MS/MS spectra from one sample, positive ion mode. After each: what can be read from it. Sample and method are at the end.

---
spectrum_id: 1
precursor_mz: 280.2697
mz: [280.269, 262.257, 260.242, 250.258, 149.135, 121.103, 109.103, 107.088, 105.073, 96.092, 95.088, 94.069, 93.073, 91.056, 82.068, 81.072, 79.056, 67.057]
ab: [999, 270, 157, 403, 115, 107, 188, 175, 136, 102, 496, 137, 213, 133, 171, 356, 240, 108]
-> Losses from the precursor: CH2O to 250.258. tR 353 s.

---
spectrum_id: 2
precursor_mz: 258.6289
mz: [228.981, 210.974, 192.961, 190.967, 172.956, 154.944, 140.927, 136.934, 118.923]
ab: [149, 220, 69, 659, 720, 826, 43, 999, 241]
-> Likely inorganic or metal-containing ion. (p = 0.80). tR 376 s.

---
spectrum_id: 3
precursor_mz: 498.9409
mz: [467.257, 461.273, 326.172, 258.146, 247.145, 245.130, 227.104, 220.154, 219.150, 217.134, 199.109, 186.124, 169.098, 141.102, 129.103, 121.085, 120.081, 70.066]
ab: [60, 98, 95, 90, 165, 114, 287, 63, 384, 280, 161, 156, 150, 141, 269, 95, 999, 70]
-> By mass alone: 141.102 C7H13N2O+, 120.081 C8H10N+. Commonly read as 120.081 (phenylalanine immonium), though other structures fit. tR 225 s.

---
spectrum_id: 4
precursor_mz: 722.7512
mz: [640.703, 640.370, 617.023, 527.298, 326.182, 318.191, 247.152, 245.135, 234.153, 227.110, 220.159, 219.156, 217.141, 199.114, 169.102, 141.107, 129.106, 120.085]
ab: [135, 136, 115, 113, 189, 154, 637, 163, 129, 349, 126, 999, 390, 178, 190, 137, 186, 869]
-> By mass alone: 169.102 C13H13+. tR 222 s.

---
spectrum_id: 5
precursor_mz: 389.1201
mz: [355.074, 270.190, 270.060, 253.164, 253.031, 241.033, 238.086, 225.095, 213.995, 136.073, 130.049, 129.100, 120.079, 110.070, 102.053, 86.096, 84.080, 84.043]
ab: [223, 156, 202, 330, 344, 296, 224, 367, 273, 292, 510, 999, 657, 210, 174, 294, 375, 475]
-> By mass alone: 86.096 C5H12N+, 84.080 C5H10N+. Commonly read as 86.096 (leucine or isoleucine immonium), 84.080 (lysine or pipecolate immonium), though other structures fit. tR 182 s.

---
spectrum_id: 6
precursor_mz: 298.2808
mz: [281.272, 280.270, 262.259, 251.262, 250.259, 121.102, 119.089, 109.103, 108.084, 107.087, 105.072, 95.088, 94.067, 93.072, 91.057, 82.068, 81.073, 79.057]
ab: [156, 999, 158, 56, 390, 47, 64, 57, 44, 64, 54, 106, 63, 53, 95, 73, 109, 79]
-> Losses from the precursor: H2O to 280.270, 2 H2O to 262.259. tR 351 s.

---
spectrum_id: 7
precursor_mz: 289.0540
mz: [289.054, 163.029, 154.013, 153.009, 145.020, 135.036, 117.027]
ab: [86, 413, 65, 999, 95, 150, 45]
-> C15H11ClFN2O+; most likely C15H10ClFN2O as [M+H]+. No structure assigned. (p = 0.88). tR 237 s.
Assigned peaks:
  153.009 = C8H6ClO+
  289.054 = C15H11ClFN2O+ precursor

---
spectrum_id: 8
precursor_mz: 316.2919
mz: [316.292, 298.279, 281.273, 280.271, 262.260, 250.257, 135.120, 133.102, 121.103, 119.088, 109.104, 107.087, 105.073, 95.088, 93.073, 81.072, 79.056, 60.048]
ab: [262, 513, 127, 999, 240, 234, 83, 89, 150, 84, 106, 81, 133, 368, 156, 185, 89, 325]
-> Losses from the precursor: 2 H2O to 280.271, 3 H2O to 262.260. tR 340 s.

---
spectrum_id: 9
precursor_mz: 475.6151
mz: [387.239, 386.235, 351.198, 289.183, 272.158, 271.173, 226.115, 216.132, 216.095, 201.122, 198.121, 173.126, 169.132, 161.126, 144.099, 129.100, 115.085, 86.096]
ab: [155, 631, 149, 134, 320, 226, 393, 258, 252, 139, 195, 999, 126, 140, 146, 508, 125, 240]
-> By mass alone: 86.096 C5H12N+. Commonly read as 86.096 (leucine or isoleucine immonium), though other structures fit. tR 181 s.

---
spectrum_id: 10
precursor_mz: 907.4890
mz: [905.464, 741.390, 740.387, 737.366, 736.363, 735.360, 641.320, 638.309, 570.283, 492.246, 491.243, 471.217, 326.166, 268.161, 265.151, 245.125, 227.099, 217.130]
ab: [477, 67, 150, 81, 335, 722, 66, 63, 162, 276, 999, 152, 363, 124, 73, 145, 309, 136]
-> Ion formula probably C46H65N8O11+. What was isolated is the M+2 isotope of that ion. (p = 0.65). tR 246 s.

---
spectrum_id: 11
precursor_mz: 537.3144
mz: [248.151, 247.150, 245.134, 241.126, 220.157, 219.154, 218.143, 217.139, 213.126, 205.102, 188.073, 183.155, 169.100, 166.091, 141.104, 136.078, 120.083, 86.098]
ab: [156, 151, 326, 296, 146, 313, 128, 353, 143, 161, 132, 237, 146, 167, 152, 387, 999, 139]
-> By mass alone: 169.100 C13H13+. tR 278 s.

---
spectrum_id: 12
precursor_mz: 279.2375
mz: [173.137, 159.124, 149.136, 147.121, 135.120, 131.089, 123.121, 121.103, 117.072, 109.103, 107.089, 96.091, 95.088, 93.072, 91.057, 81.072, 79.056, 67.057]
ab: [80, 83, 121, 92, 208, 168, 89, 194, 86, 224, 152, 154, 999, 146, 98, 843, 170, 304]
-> Not annotated. tR 395 s.

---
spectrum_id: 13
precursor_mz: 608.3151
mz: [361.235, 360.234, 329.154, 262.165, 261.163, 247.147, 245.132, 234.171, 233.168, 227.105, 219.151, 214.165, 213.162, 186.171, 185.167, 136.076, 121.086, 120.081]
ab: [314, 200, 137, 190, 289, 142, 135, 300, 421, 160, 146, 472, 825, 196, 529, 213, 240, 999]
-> Ion formula probably C33H43N4O7+. What was isolated is the M+1 isotope of that ion. (p = 0.66). tR 270 s.

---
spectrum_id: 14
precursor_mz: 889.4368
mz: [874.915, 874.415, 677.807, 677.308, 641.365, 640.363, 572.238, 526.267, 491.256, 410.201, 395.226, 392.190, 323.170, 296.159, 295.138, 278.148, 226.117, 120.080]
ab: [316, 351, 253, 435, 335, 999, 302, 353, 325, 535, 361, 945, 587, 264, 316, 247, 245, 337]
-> By mass alone: 120.080 C8H10N+. Commonly read as 120.080 (phenylalanine immonium), though other structures fit. tR 254 s.

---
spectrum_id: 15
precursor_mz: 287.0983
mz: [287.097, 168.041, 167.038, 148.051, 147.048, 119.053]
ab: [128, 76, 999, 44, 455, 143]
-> Tentative formulas, best first: C10H23O5S2+, score 0.18. tR 312 s.

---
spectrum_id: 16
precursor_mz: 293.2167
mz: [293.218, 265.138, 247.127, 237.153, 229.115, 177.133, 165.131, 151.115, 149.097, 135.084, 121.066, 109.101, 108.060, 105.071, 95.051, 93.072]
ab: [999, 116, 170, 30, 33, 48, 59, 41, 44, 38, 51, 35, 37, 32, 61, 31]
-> Losses from the precursor: C4H8 to 237.153. tR 366 s.

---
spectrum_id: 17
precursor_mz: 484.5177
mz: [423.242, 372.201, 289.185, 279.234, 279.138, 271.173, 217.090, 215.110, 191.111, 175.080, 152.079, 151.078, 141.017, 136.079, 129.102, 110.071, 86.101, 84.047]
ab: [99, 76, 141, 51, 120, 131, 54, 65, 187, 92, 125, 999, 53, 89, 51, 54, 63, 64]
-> By mass alone: 129.102 C6H13N2O+, 110.071 C5H8N3+. tR 272 s.

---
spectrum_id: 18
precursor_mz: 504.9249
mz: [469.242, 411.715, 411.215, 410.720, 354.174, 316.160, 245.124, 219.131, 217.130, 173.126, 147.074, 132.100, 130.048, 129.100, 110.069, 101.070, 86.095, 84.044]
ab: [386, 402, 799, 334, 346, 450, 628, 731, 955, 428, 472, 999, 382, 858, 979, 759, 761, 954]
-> By mass alone: 84.044 C4H6NO+. Commonly read as 84.044 (glutamate or glutamine fragment), though other structures fit. tR 186 s.

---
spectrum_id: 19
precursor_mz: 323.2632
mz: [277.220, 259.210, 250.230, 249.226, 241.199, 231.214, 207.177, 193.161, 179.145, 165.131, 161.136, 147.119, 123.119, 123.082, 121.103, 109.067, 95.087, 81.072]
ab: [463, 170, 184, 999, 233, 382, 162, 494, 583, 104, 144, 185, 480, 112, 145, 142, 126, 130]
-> Losses from the precursor: C2H6O to 277.220. tR 457 s.

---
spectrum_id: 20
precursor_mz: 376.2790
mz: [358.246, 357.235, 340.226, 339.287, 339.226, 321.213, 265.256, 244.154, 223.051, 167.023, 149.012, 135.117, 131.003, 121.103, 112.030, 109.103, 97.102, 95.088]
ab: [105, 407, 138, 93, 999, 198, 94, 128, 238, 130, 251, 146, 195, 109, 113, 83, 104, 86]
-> By mass alone: 135.117 C10H15+. tR 488 s.

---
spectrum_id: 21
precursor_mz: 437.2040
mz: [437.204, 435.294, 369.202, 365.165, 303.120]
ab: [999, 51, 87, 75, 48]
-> Ion formula probably C23H30N2NaO5+. (p = 0.84). tR 351 s.
Assigned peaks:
  303.120 = C15H20NaO5+
  369.202 = C21H30NaO4+ (loss of C2N2O)
  437.204 = C23H30N2NaO5+ precursor

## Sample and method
Source: Mus musculus
Acquired on: impact
Method: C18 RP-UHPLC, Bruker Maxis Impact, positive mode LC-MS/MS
